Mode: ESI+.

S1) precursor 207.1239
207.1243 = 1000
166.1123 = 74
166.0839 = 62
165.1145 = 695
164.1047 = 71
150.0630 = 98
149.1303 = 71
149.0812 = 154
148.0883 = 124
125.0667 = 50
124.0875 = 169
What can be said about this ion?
Ion formula C10H15N4O+; adduct and structure open. A better scan would help confirm this. RT = 9.3 min

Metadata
Organism or sample type: Homo sapiens
Instrument: maXis
Study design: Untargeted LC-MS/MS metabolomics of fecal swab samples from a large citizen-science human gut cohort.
Clinical group: unhealthy (not otherwise specified)
Extract: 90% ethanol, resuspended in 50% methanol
Material: feces
Study: AmericanGut3K dataset
